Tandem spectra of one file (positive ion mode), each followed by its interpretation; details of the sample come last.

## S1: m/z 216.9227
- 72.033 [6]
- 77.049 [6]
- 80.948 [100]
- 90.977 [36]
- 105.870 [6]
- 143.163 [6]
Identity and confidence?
Reads as inorganic or metal-containing ion. RT 0.1 min.

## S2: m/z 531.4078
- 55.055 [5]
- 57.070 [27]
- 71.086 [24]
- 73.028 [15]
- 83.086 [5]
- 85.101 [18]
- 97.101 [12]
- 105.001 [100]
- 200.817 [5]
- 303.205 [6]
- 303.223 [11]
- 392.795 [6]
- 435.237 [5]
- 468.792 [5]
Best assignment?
Fragments: 105.001 C3H5O2S+, 71.086 C5H11+, 57.070 C4H9+. [M+H]+ of C30H58O5S; probably CCCCCCCCCCCCOC(=O)CCSCCC(=O)OCCCCCCC(O)CCCCC or a near isomer. Class: Carboxylic acids and derivatives. RT 0.1 min.
Candidates for C30H58O5S [M+H]+, with the chance of each: Didodecyl 3,3'-sulphinylbispropionate, CCCCCCCCCCCCOC(=O)CC[S+]([O-])CCC(=O)OCCCCCCCCCCCC, p=30% | CCCCCCCCCCCCOC(=O)CCSCCC(=O)OCCCCCCC(O)CCCCC, p=5% | CCCCCCCCCCCCOC(=O)CCSCC(O)C(=O)OCCCCCCCCCCCC, p=4% | CC(C)CCCCCCCCCOC(=O)CC[S+]([O-])CCC(=O)OCCCCCCCCCC(C)C (in silico), p=3% | CCCCCCCCCCCCOC(=O)CCSCCC(=O)OCCCCCCCCCCCCO (in silico), p=3% | not listed, p=55%

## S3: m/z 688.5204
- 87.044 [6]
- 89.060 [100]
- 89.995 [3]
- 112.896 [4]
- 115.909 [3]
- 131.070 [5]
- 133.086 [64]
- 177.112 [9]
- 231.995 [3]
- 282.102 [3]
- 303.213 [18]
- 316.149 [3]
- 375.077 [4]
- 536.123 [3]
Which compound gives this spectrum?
C34H74NO12+; most likely C34H70O12 as [M+NH4]+. No structure assigned. Class: Organooxygen compounds. RT 0.1 min.
Candidates for C34H70O12 [M+NH4]+, with the chance of each: CCCCCCCCCCCCOCCOCCOCCOCCOCCOCCOCCOCCOCCOCCOCCO, p=19% | CCCCCCCCCCC(C)OCCOCCOCCOCCOCCOCCOCCOCCOCCOCCOCCO (in silico), p=4% | not listed, p=77%

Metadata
Source: Komagataella phaffii
Instrument: Q Exactive HF
Carbon isotope: 12C (unlabelled)
Method: HILIC BEH Amide, positive mode, ddMS2, Q Exactive HF
Study: Komagataella phaffii metabolites BEH Amide 10mM HCOONH4 15min
MassIVE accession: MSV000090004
